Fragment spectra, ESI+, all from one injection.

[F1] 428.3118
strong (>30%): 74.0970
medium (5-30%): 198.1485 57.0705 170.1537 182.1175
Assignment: Small ions: 74.0970 C4H12N+. Tentative formulas, best first: C22H42N3O5+ (56% of fragment height). tR 6.1 min.

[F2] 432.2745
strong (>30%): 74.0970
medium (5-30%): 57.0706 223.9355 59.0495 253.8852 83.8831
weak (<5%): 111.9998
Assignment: Small ions: 74.0970 C4H12N+, 59.0495 C3H7O+. Tentative formulas, best first: C25H38NO5+ (47% of fragment height). tR 8.2 min.

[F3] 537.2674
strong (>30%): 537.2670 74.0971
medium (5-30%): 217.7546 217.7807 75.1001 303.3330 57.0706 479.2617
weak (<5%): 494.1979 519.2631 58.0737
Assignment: Best ion formula, uncertain: C26H42NaO10+. This ion alone may not settle the call. tR 7.8 min.

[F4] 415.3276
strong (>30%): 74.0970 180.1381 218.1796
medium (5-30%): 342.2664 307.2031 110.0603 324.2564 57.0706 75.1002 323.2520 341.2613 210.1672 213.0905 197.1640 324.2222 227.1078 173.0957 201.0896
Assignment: Small ions: 110.0603 C6H8NO+, 74.0970 C4H12N+. tR 3.0 min.

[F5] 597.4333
strong (>30%): 210.1488 [C12H20NO2+] 539.2693 182.1533 100.1123 [C6H14N+]
medium (5-30%): 481.2599 580.4021 227.1752 [C12H23N2O2+] 128.0704 [C6H10NO2+] 209.1642 [C10H19N5+•] 337.2118 [C16H27N5O3+•] 336.2272 74.0970 [C4H12N+] 354.2384 [C16H30N6O3+•] 244.2025 [C12H26N3O2+] 470.3688 303.3336 111.0445 [C6H7O2+] 228.1595 [C12H22NO3+]
Assignment: C30H57N6O6+; most likely C30H56N6O6 as [M+H]+. No structure assigned. Likely class: Fatty Acyls. tR 4.0 min.
Structure candidates for C30H56N6O6 [M+H]+, most likely first: NC(=O)CCCCC(=O)NCCCCCCNC(=O)CCCCC(=O)NCCCCCCNC(=O)CCCCC(N)=O (in silico) (0.14) | other (0.86)

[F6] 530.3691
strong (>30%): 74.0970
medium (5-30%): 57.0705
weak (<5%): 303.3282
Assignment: Tentative formulas, best first: C29H56NO3S2+ (62% of fragment height); C28H52NO8+ (62% of fragment height). Top candidate: [M+H]+ of C29H55NO3S2. Under C29H56NO3S2+: fragments: 74.0970 C4H12N+, 57.0705 C4H9+. tR 8.4 min.

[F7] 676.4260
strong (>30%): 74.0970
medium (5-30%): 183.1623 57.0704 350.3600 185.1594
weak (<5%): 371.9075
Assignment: Small ions: 74.0970 C4H12N+, 57.0704 C4H9+. Tentative formulas, best first: C34H62NO12+ (71% of fragment height). tR 7.9 min.

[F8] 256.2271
strong (>30%): 95.0860 [C7H11+] 69.0705 [C5H9+] 81.0704 [C6H9+] 109.1014 [C8H13+] 97.1016 [C7H13+] 67.0549 [C5H7+] 83.0861 [C6H11+] 55.0549 [C4H7+]
medium (5-30%): 203.1794 [C15H23+] 121.1014 [C9H13+] 123.1169 [C9H15+] 137.1324 [C10H17+] 111.1167 [C8H15+] 147.1166 139.1116 [C9H15O+] 133.1010 [C10H13+] 221.1900 [C15H25O+] 107.0856 [C8H11+]
Assignment: C15H30NO2+; most likely C15H26O2 as [M+NH4]+. No structure assigned. tR 9.1 min.

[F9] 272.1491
strong (>30%): 165.0911 [C10H13O2+] 90.0554 [C3H8NO2+] 137.0962 [C9H13O+]
medium (5-30%): 226.1452 [C12H20NO3+] 139.0751 [C8H11O2+] 254.1396 [C13H20NO4+] 109.1015 [C8H13+] 95.0861 [C7H11+] 220.0421 155.1067 [C9H15O2+] 183.1005 74.0970 [C4H12N+] 69.0339 [C4H5O+] 264.0529
weak (<5%): 85.0650 [C5H9O+] 123.0809 [C8H11O+] 226.0912 156.0887
Assignment: Tentatively the lipid FA 10:2;O2 amide of alanine (C13H21NO5, [M+H]+). tR 4.0 min.

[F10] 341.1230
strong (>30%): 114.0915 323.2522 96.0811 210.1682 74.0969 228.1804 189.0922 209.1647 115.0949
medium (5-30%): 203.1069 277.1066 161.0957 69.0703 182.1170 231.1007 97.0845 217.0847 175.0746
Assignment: Best ion formula, uncertain: C16H21O8+. This scan alone may not settle the call. tR 3.8 min.

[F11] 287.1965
strong (>30%): 198.1488 [C11H20NO2+] 170.1539 [C10H20NO+] 182.0810
medium (5-30%): 241.1222 200.0918 [C9H14NO4+] 88.1126 [C5H14N+] 218.9200 227.1067 199.1118 157.1015 [C12H13+] 110.0607 [C6H8NO+] 171.1168 [C13H15+] 213.1274 143.0858 [C11H11+] 111.0444 [C6H7O2+] 71.0862 [C5H11+] 185.0964 181.0998
Assignment: C14H27N2O4+; most likely C14H26N2O4 as [M+H]+. No structure assigned. Likely class: Carboxylic acids and derivatives. tR 4.4 min.

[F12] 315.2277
strong (>30%): 198.1487 [C11H20NO2+] 170.1539 [C10H20NO+] 86.0605 [C4H8NO+] 178.0860 150.0913 [C9H12NO+]
medium (5-30%): 101.0602 [C5H9O2+] 269.1532 297.1511 88.1124 [C5H14N+] 255.1375 241.1217 199.1112 74.0969 [C4H12N+] 157.1012 [C12H13+] 228.1220 195.1163 183.1162 209.1321
Assignment: Best ion formula, uncertain: C16H31N2O4+. This spectrum alone may not be enough to confirm it. tR 5.6 min.
Structure candidates for C16H30N2O4 [M+H]+, most likely first: CCCC(=O)NCCCCCCNC(=O)CCCCC(=O)O (in silico) (0.07) | CC(C)C(=O)NCCCCCCNC(=O)CCCCC(=O)O (in silico) (0.03) | other (0.90)

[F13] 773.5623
strong (>30%): 59.0498 [C3H7O+]
medium (5-30%): 693.4766 74.0969 117.0912 [C6H13O2+] 221.9590 115.0750 [C6H11O2+] 57.0340 [C3H5O+] 256.8819
weak (<5%): 201.9243
Assignment: [M+H]+ of C39H80O14, probably CC(O)COC(C)COC(C)COC(C)COC(C)COC(C)COC(C)COC(C)COC(C)COC(C)COC(C)COC(C)COC(C)CO. Likely class: Organooxygen compounds. tR 9.7 min.
Structure candidates for C39H80O14 [M+H]+, most likely first: CC(O)COC(C)COC(C)COC(C)COC(C)COC(C)COC(C)COC(C)COC(C)COC(C)COC(C)COC(C)COC(C)CO (0.74) | other (0.26)

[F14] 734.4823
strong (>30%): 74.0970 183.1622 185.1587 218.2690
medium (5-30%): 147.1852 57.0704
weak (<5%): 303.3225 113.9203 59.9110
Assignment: Small ions: 74.0970 C4H12N+, 57.0704 C4H9+. tR 8.5 min.

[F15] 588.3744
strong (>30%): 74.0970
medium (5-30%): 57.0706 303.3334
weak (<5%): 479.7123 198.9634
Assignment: Small ions: 74.0970 C4H12N+. Tentative formulas, best first: C30H54NO10+ (47% of fragment height). tR 7.8 min.

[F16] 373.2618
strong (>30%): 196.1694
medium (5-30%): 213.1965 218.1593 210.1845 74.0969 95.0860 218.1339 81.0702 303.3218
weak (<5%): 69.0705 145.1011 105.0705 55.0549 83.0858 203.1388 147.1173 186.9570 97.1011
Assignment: Small ions: 95.0860 C7H11+, 81.0702 C6H9+, 74.0969 C4H12N+. tR 9.4 min.

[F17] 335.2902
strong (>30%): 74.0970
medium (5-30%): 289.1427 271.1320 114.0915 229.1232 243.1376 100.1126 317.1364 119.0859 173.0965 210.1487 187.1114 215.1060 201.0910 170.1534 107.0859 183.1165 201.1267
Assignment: Small ions: 119.0859 C9H11+, 114.0915 C6H12NO+, 107.0859 C8H11+, 100.1126 C6H14N+, 74.0970 C4H12N+. Tentative formulas, best first: C17H39N2O4+ (35% of fragment height). tR 5.8 min.

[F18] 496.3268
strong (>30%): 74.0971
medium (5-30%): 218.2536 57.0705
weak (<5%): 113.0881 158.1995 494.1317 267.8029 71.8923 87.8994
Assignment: Small ions: 74.0971 C4H12N+. Tentative formulas, best first: C27H46NO7+ (33% of fragment height). tR 8.9 min.

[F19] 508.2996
strong (>30%): 508.2995 [C24H43N3NaO7+ precursor]
medium (5-30%): 74.0970 [C4H12N+] 380.2523 [C18H35N3NaO4+]
weak (<5%): 218.7438 377.2025 57.0706 [C4H9+] 267.1681 [C12H24N2NaO3+] 490.2932 199.1505 404.0543 332.6962
Assignment: C24H43N3NaO7+; most likely C24H43N3O7 as [M+Na]+. No structure assigned. Likely class: Carboxylic acids and derivatives. This ion alone may not settle the call. tR 4.4 min.

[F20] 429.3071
strong (>30%): 100.1125 [C6H14N+] 74.0970 [C4H12N+] 385.3173 [C20H41N4O3+] 142.1230 [C8H16NO+]
medium (5-30%): 209.1642 83.0860 [C6H11+] 210.1490 [C12H20NO2+] 303.3466 159.0812 [C11H11O+] 227.1753 [C12H23N2O2+] 57.0706 [C4H9+] 121.0646 [C8H9O+] 201.0910 [C13H13O2+] 411.1388 185.0969 [C13H13O+] 95.0496 [C6H7O+] 187.0752 [C12H11O2+] 72.0448 [C3H6NO+]
Assignment: Best ion formula, uncertain: C21H41N4O5+. This ion alone may not settle the call. tR 2.4 min.

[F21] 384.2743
strong (>30%): 74.0970 [C4H12N+]
medium (5-30%): 57.0705 [C4H9+]
weak (<5%): 136.0368 232.2265 93.0250 130.0919
Assignment: Best ion formula, uncertain: C21H38NO5+. tR 8.1 min.

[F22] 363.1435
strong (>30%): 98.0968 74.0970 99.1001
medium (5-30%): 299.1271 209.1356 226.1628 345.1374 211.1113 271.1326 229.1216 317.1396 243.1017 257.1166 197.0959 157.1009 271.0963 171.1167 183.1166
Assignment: C19H23O7+; most likely C19H22O7 as [M+H]+. No structure assigned. tR 3.6 min.

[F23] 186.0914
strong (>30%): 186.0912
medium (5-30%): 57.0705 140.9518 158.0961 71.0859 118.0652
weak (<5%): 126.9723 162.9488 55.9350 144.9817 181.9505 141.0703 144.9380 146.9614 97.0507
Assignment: Best ion formula, uncertain: C12H12NO+. tR 7.2 min.

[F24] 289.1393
strong (>30%): 100.1125 [C6H14N+] 159.1492 [C8H19N2O+] 142.1225 [C8H16NO+] 143.1180 [C7H15N2O+] 114.0915 [C6H12NO+] 185.1283 [C9H17N2O2+]
medium (5-30%): 112.0761 [C6H10NO+] 72.0450 [C3H6NO+] 126.0917 [C7H12NO+] 100.0761 [C5H10NO+] 83.0861 [C6H11+] 127.0753 [C7H11O2+] 229.1190 [C10H17N2O4+] 128.0707 [C6H10NO2+] 85.0653 [C5H9O+] 254.1387 60.0452 [C2H6NO+] 211.1075 [C10H15N2O3+]
Assignment: C12H21N2O6+; most likely C12H20N2O6 as [M+H]+. No structure assigned. Likely class: Carboxylic acids and derivatives. tR 2.3 min.

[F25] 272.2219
strong (>30%): 90.0555 [C3H8NO2+]
medium (5-30%): 57.0704 [C4H9+] 105.0335 [C7H5O+] 71.0861 [C5H11+] 95.0858 [C7H11+] 106.0370 67.0549 [C5H7+] 254.2478 174.8759 81.0701 [C6H9+]
weak (<5%): 59.9665 199.2540 166.0276
Assignment: Tentatively the lipid FA 12:0 amide of alanine (C15H29NO3, [M+H]+). tR 9.9 min.

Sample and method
Source given for the study: environmental samples
Instrument: Q Exactive
Study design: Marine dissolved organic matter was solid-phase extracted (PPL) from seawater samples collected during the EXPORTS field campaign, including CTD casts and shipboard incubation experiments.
Method: LC-MS/MS positive mode, Q Exactive
Material: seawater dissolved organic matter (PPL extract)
Setting: shipboard incubation experiment
Title: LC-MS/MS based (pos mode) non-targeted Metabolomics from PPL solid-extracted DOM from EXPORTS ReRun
